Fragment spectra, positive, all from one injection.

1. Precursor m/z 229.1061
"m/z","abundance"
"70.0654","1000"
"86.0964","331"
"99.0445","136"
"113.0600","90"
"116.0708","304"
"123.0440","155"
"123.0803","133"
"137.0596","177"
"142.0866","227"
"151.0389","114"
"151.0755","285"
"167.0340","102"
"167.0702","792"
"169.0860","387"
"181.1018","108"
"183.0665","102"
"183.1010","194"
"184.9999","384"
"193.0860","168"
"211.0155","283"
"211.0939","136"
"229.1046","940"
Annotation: Neutral losses: 2 H2O to 193.0860, CH2O2 to 183.1010, CH4S to 181.1018, C2H4O2 to 169.0860. Small ions: 151.0755 C9H11O2+, 123.0803 C8H11O+, 123.0440 C7H7O2+, 113.0600 C6H9O2+, 99.0445 C5H7O2+, 86.0964 C5H12N+, 70.0654 C4H8N+. Elutes at 0.6 min.

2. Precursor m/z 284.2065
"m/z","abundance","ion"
"87.0443","16",""
"89.0598","739","C4H9O2+"
"98.0602","22",""
"107.0699","20",""
"126.0549","31",""
"133.0859","635","C6H13O3+"
"151.0964","48","C6H15O4+"
"164.9207","58",""
"169.0498","24",""
"170.0448","42",""
"177.1123","73",""
"195.1230","35",""
"203.1930","21",""
"239.1490","1000","C10H23O6+"
"266.1033","30",""
"266.1390","25",""
"267.0976","24",""
"284.2085","23","C12H30NO6+ (precursor)"
Annotation: [M+NH4]+ of C12H26O6; best candidate, uncertain: 3,6,9,12,15-Pentaoxaheptadecan-1-ol, CCOCCOCCOCCOCCOCCO. Class: Organooxygen compounds. Estimated probability 0.54. Elutes at 0.6 min.
Chance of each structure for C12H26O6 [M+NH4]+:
3,6,9,12,15-Pentaoxaheptadecan-1-ol, CCOCCOCCOCCOCCOCCO: 0.54
not listed: 0.46

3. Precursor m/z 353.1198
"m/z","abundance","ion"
"61.0111","29",""
"67.0546","137","C5H7+"
"74.9901","47","C2H3OS+"
"83.0607","17",""
"84.0445","52","C4H6NO+"
"95.0492","620","C6H7O+"
"101.0420","234","C5H9S+"
"101.0710","62","C4H9N2O+"
"112.0757","36",""
"113.0420","26",""
"113.0598","13",""
"115.0578","23",""
"125.9097","10",""
"129.0659","54","C5H9N2O2+"
"130.0499","196","C5H8NO3+"
"131.0527","27",""
"143.0525","1000","C7H11OS+"
"147.0761","54","C5H11N2O3+"
"159.0475","273","C7H11O2S+"
"160.0788","23",""
"161.0629","16",""
"207.0508","852","C8H15O2S2+"
"223.1081","18",""
"224.0749","83","C11H14NO2S+"
"224.0961","19",""
"241.1187","30",""
"271.1113","39",""
"272.0948","85","C12H18NO4S+"
"288.0898","12",""
"289.1222","92","C12H21N2O4S+"
"335.1096","41","C13H23N2O4S2+"
"336.0926","57","C13H22NO5S2+"
"353.1208","118","C13H25N2O5S2+ (precursor)"
Annotation: Likely formula C13H24N2O5S2 ([M+H]+, ion C13H25N2O5S2+). Class: Carboxylic acids and derivatives. Estimated probability 0.73. Elutes at 0.6 min.

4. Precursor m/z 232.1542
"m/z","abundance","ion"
"60.0812","74","C3H10N+"
"81.0448","158",""
"85.0285","387","C4H5O2+"
"86.0965","61","C5H12N+"
"88.0396","68","C3H6NO2+"
"94.0652","524","C6H8N+"
"95.0605","412",""
"104.1070","50","C5H14NO+"
"107.0602","67",""
"124.0372","51",""
"128.1068","285","C7H14NO+"
"144.0810","50","C10H10N+"
"168.1383","68","C10H18NO+"
"173.0799","89","C8H13O4+"
"174.1125","148","C8H16NO3+"
"186.1487","496","C10H20NO2+"
"188.1181","1000",""
"214.1434","79","C11H20NO3+"
"232.1548","393","C11H22NO4+ (precursor)"
Annotation: Best ion formula, uncertain: C11H22NO4+. Estimated probability 0.69. Elutes at 0.6 min.

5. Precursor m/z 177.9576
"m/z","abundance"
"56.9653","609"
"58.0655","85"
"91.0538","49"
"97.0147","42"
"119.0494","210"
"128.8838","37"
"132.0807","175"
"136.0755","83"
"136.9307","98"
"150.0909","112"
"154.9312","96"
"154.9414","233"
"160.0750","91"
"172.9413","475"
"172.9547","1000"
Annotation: Likely inorganic or metal-containing ion. Estimated probability 0.80. Elutes at 0.7 min.

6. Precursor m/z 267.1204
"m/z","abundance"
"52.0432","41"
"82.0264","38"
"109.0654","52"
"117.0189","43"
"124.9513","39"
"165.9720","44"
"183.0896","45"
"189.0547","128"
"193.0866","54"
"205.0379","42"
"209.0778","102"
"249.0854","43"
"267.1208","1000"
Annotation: Best ion formula, uncertain: C12H20NaO5+. A better scan would help confirm this. Elutes at 0.7 min.

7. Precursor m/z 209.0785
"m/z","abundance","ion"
"71.0493","36","C4H7O+"
"91.0544","44","C7H7+"
"93.0698","44","C7H9+"
"95.0491","85","C6H7O+"
"99.0439","70","C5H7O2+"
"105.0702","38","C8H9+"
"107.0488","52","C7H7O+"
"107.0854","67","C8H11+"
"109.0648","73","C7H9O+"
"111.0801","51","C7H11O+"
"121.0648","82","C8H9O+"
"121.1015","40",""
"123.0801","33","C8H11O+"
"125.0596","52","C7H9O2+"
"135.0999","88",""
"137.0596","43","C8H9O2+"
"139.0491","34",""
"145.0841","57",""
"147.0800","36",""
"149.0598","91","C9H9O2+"
"149.0958","119",""
"151.0395","34",""
"151.0752","94","C9H11O2+"
"163.0396","50",""
"163.0752","45",""
"163.0948","178",""
"163.1101","39",""
"167.1062","45",""
"177.0544","50",""
"191.0335","94",""
"191.0681","74","C9H12NaO3+"
"191.0829","69",""
"191.1058","76",""
"192.1028","37",""
"203.9381","67",""
"209.0781","1000","C9H14NaO4+ (precursor)"
Annotation: Best ion formula, uncertain: C9H14NaO4+. A better scan would help confirm this. Estimated probability 0.76. Elutes at 0.7 min.

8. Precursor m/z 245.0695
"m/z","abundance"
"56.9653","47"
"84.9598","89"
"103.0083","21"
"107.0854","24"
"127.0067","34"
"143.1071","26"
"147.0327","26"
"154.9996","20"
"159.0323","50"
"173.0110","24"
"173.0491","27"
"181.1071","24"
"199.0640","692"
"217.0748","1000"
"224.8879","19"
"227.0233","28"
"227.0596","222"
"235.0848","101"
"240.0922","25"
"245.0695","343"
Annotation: Likely metal adduct ion. Estimated probability 0.85. Elutes at 0.7 min.

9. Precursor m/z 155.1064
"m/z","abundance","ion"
"55.0547","73","C4H7+"
"56.9653","507",""
"65.0389","128","C5H5+"
"67.0546","120","C5H7+"
"69.0340","71","C4H5O+"
"69.0702","96","C5H9+"
"71.0495","231","C4H7O+"
"72.9374","415",""
"79.0546","91","C6H7+"
"81.0700","263","C6H9+"
"85.0284","84","C4H5O2+"
"85.0650","241","C5H9O+"
"90.9479","183",""
"91.0540","69","C7H7+"
"93.0698","148","C7H9+"
"95.0491","628","C6H7O+"
"95.0855","445","C7H11+"
"97.0648","852","C6H9O+"
"99.0440","585","C5H7O2+"
"109.0283","92",""
"109.0648","559","C7H9O+"
"109.1012","246","C8H13+"
"111.0441","1000","C6H7O2+"
"111.0805","219","C7H11O+"
"113.0961","125","C7H13O+"
"113.9637","783",""
"123.0441","100",""
"127.0389","150",""
"127.0753","110","C7H11O2+"
"131.9742","432",""
"136.9312","122",""
"137.0233","382",""
"137.0597","189",""
"137.0961","193","C9H13O+"
"140.0468","568",""
"155.1066","964","C9H15O2+ (precursor)"
Annotation: Likely formula C9H14O2 ([M+H]+, ion C9H15O2+). Estimated probability 0.84. Elutes at 0.7 min.

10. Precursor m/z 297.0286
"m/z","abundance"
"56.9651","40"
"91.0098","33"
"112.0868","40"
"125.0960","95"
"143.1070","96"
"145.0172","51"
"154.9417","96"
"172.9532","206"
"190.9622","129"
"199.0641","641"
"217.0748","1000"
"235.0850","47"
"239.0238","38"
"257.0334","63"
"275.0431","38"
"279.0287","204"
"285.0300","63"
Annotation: Unassigned. Elutes at 0.8 min.

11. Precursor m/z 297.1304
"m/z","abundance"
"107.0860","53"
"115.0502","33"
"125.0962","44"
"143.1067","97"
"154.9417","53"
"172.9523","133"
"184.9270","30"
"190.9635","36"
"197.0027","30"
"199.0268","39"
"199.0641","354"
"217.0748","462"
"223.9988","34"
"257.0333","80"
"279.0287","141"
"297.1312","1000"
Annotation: Small ions: 143.1067 C8H15O2+, 125.0962 C8H13O+, 115.0502 C4H7N2O2+, 107.0860 C8H11+. Elutes at 0.8 min.

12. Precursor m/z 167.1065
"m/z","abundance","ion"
"55.0183","92","C3H3O+"
"56.9651","77",""
"67.0546","81","C5H7+"
"69.0338","74","C4H5O+"
"79.0543","374","C6H7+"
"81.0700","349","C6H9+"
"83.0492","89","C5H7O+"
"84.9600","281",""
"85.0648","112","C5H9O+"
"91.0541","143","C7H7+"
"93.0698","466","C7H9+"
"95.0491","151","C6H7O+"
"95.0853","176","C7H11+"
"97.0284","139","C5H5O2+"
"97.0650","276","C6H9O+"
"97.1011","161","C7H13+"
"105.0699","86","C8H9+"
"107.0492","441","C7H7O+"
"107.0854","804","C8H11+"
"109.0648","923","C7H9O+"
"111.0438","125","C6H7O2+"
"111.0803","149","C7H11O+"
"121.0648","586","C8H9O+"
"121.1009","243","C9H13+"
"123.0438","92","C7H7O2+"
"123.0801","185","C8H11O+"
"125.0598","553","C7H9O2+"
"125.0878","77",""
"125.0960","540","C8H13O+"
"131.0851","218","C10H11+"
"135.0441","233",""
"139.0752","283","C8H11O2+"
"149.0239","70",""
"149.0598","1000",""
"149.0961","504","C10H13O+"
"167.1064","878","C10H15O2+ (precursor)"
Annotation: Likely formula C10H14O2 ([M+H]+, ion C10H15O2+). Estimated probability 0.84. Elutes at 0.8 min.

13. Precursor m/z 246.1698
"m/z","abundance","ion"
"60.0811","52","C3H10N+"
"62.0437","42",""
"62.9534","46",""
"69.0702","115","C5H9+"
"99.0441","157","C5H7O2+"
"115.0752","234","C6H11O2+"
"127.0755","63","C7H11O2+"
"182.1535","62","C11H20NO+"
"187.0965","1000","C9H15O4+"
"218.0784","181",""
"246.1705","499","C12H24NO4+ (precursor)"
Annotation: Likely formula C12H24NO4 ([M]+, ion C12H24NO4+). Class: Organonitrogen compounds. Estimated probability 0.88. Elutes at 0.8 min.

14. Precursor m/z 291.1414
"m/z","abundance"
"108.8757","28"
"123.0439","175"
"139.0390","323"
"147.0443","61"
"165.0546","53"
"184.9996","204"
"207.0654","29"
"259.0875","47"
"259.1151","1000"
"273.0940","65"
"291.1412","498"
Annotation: Neutral losses: CH4O to 259.1151. Small ions: 123.0439 C7H7O2+. Candidate ion formulas, none certain: C11H24NaO7+ 0.39. Elutes at 0.9 min.

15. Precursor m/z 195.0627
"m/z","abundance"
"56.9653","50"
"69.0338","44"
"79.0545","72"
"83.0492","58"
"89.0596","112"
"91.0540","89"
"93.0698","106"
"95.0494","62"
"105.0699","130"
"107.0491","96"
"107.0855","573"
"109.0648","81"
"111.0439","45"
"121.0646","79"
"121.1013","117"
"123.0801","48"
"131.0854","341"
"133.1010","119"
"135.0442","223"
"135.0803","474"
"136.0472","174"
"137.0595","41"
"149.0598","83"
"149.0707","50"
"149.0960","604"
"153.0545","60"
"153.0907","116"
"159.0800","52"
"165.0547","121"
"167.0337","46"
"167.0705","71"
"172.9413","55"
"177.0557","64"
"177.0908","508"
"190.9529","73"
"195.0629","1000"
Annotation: Best ion formula, uncertain: C8H12NaO4+. Elutes at 0.9 min.

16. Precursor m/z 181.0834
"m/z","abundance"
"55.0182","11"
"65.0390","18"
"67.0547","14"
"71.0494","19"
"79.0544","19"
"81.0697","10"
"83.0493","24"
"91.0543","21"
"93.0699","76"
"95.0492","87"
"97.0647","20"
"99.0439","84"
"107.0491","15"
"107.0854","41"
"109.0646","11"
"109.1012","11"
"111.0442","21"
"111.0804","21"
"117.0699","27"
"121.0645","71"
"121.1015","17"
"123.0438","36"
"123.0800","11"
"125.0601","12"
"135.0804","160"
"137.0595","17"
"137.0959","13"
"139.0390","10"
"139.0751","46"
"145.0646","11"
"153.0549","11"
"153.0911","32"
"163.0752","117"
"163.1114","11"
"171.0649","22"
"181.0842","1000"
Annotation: Small ions: 125.0601 C7H9O2+, 123.0438 C7H7O2+, 111.0804 C7H11O+, 111.0442 C6H7O2+, 109.1012 C8H13+, 109.0646 C7H9O+, 107.0491 C7H7O+, 99.0439 C5H7O2+, 97.0647 C6H9O+, 83.0493 C5H7O+, 81.0697 C6H9+, 71.0494 C4H7O+, 67.0547 C5H7+, 55.0182 C3H3O+. Elutes at 0.9 min.

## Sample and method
Sample origin: Homo sapiens
MS platform: Q Exactive
Clinical group: Staphylococcus aureus device infection
Extract: ethanol-water (1:1)
Material: skin swab
Method: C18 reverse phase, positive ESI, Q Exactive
Time: day 9
Treatment: bacteriophage therapy with antibiotics
Study: Bacteriophage
MassIVE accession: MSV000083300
